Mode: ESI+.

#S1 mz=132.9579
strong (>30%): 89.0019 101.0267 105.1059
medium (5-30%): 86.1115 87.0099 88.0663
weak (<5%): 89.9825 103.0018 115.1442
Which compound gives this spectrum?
Reads as inorganic or metal-containing ion. This scan alone may not settle the call. Eluted at 609 s.

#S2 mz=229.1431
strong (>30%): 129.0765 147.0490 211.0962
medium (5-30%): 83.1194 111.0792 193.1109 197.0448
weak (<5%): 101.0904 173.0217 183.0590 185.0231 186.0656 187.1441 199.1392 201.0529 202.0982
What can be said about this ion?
Tentative composition C12H21O4+. This scan alone may not settle the call. Some main peaks are unassigned, so the spectrum may be mixed. Eluted at 609 s.

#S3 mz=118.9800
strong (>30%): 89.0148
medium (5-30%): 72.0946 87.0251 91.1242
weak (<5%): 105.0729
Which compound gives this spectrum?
Reads as inorganic or metal-containing ion. This scan alone may not settle the call. Eluted at 610 s.

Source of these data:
Species: Homo sapiens
MS platform: LTQ Orbitrap Velos (Thermo Scientific)
Material: maternal plasma
Dataset: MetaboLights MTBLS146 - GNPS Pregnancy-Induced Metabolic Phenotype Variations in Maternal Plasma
Keywords: Homo sapiens
